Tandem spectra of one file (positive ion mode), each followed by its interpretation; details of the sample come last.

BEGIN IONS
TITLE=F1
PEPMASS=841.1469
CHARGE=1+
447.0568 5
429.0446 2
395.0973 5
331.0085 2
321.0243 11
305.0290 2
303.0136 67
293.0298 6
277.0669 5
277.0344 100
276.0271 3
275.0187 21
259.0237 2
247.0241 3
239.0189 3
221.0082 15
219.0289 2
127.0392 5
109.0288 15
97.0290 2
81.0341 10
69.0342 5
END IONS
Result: Fragment formulas: 321.0243 C14H9O9+, 293.0298 C13H9O8+, 277.0344 C13H9O7+, 275.0187 C13H7O7+, 109.0288 C6H5O2+, 81.0341 C5H5O+. Ion formula probably C38H33O22+. Eluted at 4.9 min.

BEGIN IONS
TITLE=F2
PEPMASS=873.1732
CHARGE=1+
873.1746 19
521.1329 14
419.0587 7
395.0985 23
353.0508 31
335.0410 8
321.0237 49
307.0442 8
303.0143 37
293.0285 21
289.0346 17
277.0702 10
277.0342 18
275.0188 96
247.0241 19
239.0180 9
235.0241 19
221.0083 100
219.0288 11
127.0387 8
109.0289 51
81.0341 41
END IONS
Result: By mass alone: 109.0289 C6H5O2+, 81.0341 C5H5O+. No formula scored well. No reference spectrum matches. Eluted at 4.9 min.

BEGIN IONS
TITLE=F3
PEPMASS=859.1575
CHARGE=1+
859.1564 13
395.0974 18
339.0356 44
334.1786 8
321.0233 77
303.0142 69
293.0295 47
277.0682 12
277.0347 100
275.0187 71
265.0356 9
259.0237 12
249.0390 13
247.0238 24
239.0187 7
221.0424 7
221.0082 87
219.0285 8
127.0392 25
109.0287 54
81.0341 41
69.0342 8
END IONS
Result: Main product ions: 339.0356 C14H11O10+, 321.0233 C14H9O9+, 293.0295 C13H9O8+, 277.0347 C13H9O7+, 275.0187 C13H7O7+, 109.0287 C6H5O2+. Ion formula probably C38H35O23+. Eluted at 4.9 min.

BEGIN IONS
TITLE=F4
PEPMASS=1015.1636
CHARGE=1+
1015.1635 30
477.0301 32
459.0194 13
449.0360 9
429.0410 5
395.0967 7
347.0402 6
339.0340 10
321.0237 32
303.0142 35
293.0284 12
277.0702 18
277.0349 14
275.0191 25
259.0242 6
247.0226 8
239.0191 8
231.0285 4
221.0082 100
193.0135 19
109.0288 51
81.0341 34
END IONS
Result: By mass alone: 109.0288 C6H5O2+, 81.0341 C5H5O+. No formula scored well. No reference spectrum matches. Eluted at 4.9 min.

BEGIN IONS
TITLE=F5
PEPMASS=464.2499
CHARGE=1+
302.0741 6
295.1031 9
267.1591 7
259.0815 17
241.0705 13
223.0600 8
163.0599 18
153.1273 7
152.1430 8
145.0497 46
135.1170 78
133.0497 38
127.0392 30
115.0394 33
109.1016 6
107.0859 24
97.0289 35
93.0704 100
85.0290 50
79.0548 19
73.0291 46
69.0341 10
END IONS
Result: Fragments: 135.1170 C10H15+, 93.0704 C7H9+. [M+NH4]+ of C21H34O10; a weak lead is CC1(C)C2C=C(COC3OC(COC4OCC(O)(CO)C4O)C(O)C(O)C3O)CC1C2 or something close to it. Likely class: Prenol lipids. Eluted at 4.9 min.
Possible structures for C21H34O10 [M+NH4]+ (probability): 0.07 CC1(C)C2CC=C(COC3OC(COC4OCC(O)(CO)C4O)C(O)C(O)C3O)C1C2; 0.06 CC1(C)C2CC=C(COC3OC(COC4OC(CO)C(O)C4O)C(O)C(O)C3O)C1C2; 0.06 CC1(C)C2C=C(COC3OC(COC4OCC(O)(CO)C4O)C(O)C(O)C3O)CC1C2; 0.05 CC1(C)C2CC=C(COC3OC(COC4OCC(O)C(O)C4O)C(O)C(O)C3O)C1C2; 0.76 other

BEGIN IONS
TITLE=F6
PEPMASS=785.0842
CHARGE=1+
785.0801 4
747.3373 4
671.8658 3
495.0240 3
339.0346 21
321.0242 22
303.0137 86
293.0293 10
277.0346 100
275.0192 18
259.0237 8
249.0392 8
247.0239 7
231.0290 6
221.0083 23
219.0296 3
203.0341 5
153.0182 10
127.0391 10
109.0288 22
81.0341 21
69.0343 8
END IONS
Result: Peaks explained: 339.0346 C14H11O10+, 321.0242 C14H9O9+, 277.0346 C13H9O7+, 275.0192 C13H7O7+, 109.0288 C6H5O2+, 81.0341 C5H5O+. C34H25O22+; most likely C34H24O22 as [M+H]+. No structure assigned. Likely class: Tannins. Eluted at 5.0 min.
Possible structures for C34H24O22 [M+H]+ (probability): 0.30 Pedunculagin, O=C1OCC2OC(O)C3OC(=O)c4cc(O)c(O)c(O)c4-c4c(cc(O)c(O)c4O)C(=O)OC3C2OC(=O)c2cc(O)c(O)c(O)c2-c2c1cc(O)c(O)c2O; 0.70 other

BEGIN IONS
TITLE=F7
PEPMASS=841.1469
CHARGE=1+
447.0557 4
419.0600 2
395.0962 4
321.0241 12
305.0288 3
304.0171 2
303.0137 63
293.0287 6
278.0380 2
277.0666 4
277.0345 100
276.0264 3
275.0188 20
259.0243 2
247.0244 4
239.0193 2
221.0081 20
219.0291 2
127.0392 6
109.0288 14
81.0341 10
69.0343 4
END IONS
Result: Fragment formulas: 277.0345 C13H9O7+, 275.0188 C13H7O7+. Ion formula probably C38H33O22+. Eluted at 5.0 min.

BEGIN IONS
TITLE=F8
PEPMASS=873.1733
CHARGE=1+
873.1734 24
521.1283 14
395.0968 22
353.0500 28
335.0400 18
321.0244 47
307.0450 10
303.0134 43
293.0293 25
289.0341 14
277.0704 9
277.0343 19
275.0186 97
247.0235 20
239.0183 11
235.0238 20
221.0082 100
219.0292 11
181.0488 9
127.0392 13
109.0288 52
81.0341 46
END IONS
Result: By mass alone: 109.0288 C6H5O2+, 81.0341 C5H5O+. No formula scored well. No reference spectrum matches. Eluted at 5.0 min.

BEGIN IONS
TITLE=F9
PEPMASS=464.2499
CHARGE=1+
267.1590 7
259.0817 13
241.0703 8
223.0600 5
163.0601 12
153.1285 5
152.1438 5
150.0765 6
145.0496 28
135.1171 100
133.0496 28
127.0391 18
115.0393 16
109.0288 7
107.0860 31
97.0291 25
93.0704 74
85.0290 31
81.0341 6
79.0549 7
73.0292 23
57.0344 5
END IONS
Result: [M+NH4]+ of C21H34O10; a weak lead is CC1(C)C2C=C(COC3OC(COC4OCC(O)(CO)C4O)C(O)C(O)C3O)CC1C2 or something close to it. Likely class: Prenol lipids. Eluted at 5.0 min.
Possible structures for C21H34O10 [M+NH4]+ (probability): 0.07 CC1(C)C2CC=C(COC3OC(COC4OCC(O)(CO)C4O)C(O)C(O)C3O)C1C2; 0.06 CC1(C)C2CC=C(COC3OC(COC4OC(CO)C(O)C4O)C(O)C(O)C3O)C1C2; 0.06 CC1(C)C2C=C(COC3OC(COC4OCC(O)(CO)C4O)C(O)C(O)C3O)CC1C2; 0.05 CC1(C)C2CC=C(COC3OC(COC4OCC(O)C(O)C4O)C(O)C(O)C3O)C1C2; 0.76 other

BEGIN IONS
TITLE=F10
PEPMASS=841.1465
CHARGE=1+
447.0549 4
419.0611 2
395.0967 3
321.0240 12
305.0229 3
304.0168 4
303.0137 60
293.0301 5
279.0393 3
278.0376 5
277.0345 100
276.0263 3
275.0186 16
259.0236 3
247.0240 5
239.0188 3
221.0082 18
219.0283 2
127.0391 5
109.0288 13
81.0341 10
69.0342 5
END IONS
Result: Fragments: 321.0240 C14H9O9+, 277.0345 C13H9O7+, 275.0186 C13H7O7+, 109.0288 C6H5O2+. Ion formula probably C38H33O22+. Eluted at 5.0 min.

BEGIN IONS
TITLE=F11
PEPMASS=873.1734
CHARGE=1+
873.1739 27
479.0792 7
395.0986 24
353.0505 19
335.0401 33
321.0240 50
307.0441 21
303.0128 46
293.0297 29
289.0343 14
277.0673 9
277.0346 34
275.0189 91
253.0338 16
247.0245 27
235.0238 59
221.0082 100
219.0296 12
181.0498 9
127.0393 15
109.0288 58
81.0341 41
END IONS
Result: By mass alone: 109.0288 C6H5O2+, 81.0341 C5H5O+. No formula scored well. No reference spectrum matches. Eluted at 5.0 min.

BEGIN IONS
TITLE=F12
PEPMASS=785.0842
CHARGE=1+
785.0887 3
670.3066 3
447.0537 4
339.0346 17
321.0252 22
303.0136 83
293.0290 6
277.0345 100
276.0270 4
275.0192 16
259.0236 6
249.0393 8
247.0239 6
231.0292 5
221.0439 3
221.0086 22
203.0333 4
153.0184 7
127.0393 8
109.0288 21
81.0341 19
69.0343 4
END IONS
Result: Assigned ions: 339.0346 C14H11O10+, 321.0252 C14H9O9+, 277.0345 C13H9O7+, 275.0192 C13H7O7+, 109.0288 C6H5O2+, 81.0341 C5H5O+. C34H25O22+; most likely C34H24O22 as [M+H]+. No structure assigned. Likely class: Tannins. Eluted at 5.0 min.
Possible structures for C34H24O22 [M+H]+ (probability): 0.30 Pedunculagin, O=C1OCC2OC(O)C3OC(=O)c4cc(O)c(O)c(O)c4-c4c(cc(O)c(O)c4O)C(=O)OC3C2OC(=O)c2cc(O)c(O)c(O)c2-c2c1cc(O)c(O)c2O; 0.70 other

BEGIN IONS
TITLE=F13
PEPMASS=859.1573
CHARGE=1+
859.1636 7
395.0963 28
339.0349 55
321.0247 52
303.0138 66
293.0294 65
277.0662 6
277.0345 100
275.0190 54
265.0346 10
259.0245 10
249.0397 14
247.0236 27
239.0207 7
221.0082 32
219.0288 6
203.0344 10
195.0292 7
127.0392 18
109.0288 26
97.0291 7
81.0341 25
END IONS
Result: Fragment formulas: 339.0349 C14H11O10+, 293.0294 C13H9O8+, 277.0345 C13H9O7+. Ion formula probably C38H35O23+. Eluted at 5.0 min.

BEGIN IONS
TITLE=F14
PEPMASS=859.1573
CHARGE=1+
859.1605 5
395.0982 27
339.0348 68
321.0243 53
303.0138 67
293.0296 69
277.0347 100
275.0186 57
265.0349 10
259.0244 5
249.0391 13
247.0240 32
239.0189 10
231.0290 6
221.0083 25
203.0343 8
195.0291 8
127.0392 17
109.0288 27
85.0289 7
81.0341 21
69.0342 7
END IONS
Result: Fragment formulas: 339.0348 C14H11O10+, 293.0296 C13H9O8+, 277.0347 C13H9O7+. Ion formula probably C38H35O23+. Eluted at 5.0 min.

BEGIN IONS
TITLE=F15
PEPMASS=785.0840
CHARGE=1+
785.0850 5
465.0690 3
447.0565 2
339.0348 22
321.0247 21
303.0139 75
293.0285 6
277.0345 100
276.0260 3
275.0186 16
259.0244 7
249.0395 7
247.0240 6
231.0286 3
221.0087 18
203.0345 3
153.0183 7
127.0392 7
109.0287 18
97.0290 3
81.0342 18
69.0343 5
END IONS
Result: Assigned ions: 339.0348 C14H11O10+, 277.0345 C13H9O7+. C34H25O22+; most likely C34H24O22 as [M+H]+. No structure assigned. Eluted at 5.0 min.
Possible structures for C34H24O22 [M+H]+ (probability): 0.30 Pedunculagin, O=C1OCC2OC(O)C3OC(=O)c4cc(O)c(O)c(O)c4-c4c(cc(O)c(O)c4O)C(=O)OC3C2OC(=O)c2cc(O)c(O)c(O)c2-c2c1cc(O)c(O)c2O; 0.70 other

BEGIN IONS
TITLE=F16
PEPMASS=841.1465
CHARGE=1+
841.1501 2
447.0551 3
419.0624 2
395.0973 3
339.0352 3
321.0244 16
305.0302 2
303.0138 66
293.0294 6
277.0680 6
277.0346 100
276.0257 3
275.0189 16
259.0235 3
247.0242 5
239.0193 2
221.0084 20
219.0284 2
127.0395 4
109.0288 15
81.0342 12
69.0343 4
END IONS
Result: Main product ions: 321.0244 C14H9O9+, 277.0346 C13H9O7+. Ion formula probably C38H33O22+. Eluted at 5.0 min.

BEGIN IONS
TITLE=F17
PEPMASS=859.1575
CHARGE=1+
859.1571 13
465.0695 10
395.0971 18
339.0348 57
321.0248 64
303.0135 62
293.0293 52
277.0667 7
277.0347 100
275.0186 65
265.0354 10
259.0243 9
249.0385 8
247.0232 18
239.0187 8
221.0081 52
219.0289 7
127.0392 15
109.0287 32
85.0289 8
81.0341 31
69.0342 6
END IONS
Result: Fragments: 277.0347 C13H9O7+, 275.0186 C13H7O7+. Ion formula probably C38H35O23+. Eluted at 5.0 min.

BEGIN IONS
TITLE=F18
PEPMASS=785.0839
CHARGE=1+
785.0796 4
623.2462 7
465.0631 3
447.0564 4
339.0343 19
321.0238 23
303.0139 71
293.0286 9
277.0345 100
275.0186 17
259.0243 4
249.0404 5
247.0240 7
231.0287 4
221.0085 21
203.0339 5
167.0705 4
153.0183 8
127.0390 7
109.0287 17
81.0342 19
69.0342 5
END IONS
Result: Fragment formulas: 339.0343 C14H11O10+, 321.0238 C14H9O9+, 277.0345 C13H9O7+, 81.0342 C5H5O+. C34H25O22+; most likely C34H24O22 as [M+H]+. No structure assigned. Eluted at 5.0 min.
Possible structures for C34H24O22 [M+H]+ (probability): 0.30 Pedunculagin, O=C1OCC2OC(O)C3OC(=O)c4cc(O)c(O)c(O)c4-c4c(cc(O)c(O)c4O)C(=O)OC3C2OC(=O)c2cc(O)c(O)c(O)c2-c2c1cc(O)c(O)c2O; 0.70 other

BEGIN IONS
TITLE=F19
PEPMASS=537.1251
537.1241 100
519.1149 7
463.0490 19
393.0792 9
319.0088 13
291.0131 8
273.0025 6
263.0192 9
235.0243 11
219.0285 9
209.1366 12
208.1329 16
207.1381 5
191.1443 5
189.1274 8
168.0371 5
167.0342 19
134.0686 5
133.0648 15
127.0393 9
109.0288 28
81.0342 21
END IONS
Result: Losses from the precursor: H2O to 519.1149. Peaks explained: 463.0490 C20H15O13+, 235.0243 C11H7O6+, 167.0342 C8H7O4+, 133.0648 C9H9O+, 109.0288 C6H5O2+, 81.0342 C5H5O+. Ion formula probably C24H25O14+. Eluted at 5.0 min.

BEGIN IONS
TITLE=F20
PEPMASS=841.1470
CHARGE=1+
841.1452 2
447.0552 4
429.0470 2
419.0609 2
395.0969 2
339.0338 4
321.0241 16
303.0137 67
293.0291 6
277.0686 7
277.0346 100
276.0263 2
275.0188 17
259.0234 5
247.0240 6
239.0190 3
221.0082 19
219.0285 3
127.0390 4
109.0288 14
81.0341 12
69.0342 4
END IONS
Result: Assigned ions: 277.0346 C13H9O7+, 275.0188 C13H7O7+. Ion formula probably C38H33O22+. Eluted at 5.1 min.

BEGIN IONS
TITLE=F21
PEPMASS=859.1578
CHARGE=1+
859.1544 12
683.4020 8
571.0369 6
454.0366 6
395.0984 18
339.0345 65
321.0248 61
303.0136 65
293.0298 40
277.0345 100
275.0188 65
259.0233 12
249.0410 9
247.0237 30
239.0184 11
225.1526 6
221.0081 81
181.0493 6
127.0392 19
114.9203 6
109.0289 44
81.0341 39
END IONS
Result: Fragment formulas: 339.0345 C14H11O10+, 321.0248 C14H9O9+, 293.0298 C13H9O8+, 277.0345 C13H9O7+, 275.0188 C13H7O7+, 109.0289 C6H5O2+. Ion formula probably C38H35O23+. Eluted at 5.1 min.

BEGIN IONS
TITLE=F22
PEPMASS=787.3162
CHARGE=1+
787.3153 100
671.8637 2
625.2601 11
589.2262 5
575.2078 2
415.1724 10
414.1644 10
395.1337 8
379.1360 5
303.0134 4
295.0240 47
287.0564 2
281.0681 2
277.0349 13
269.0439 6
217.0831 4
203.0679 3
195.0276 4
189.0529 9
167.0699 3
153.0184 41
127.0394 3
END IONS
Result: Fragments: 625.2601 C32H42NaO11+, 415.1724 C21H28NaO7+, 277.0349 C13H9O7+, 153.0184 C7H5O4+. Ion formula probably C38H52NaO16+. Eluted at 5.1 min.

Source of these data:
Organism: Carpinus betulus
Acquired on: Orbitrap Fusion
Setting: botanical garden, adult live plants
Material: leaf
Study: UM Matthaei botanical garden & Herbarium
Tags: Plant peptides
Repository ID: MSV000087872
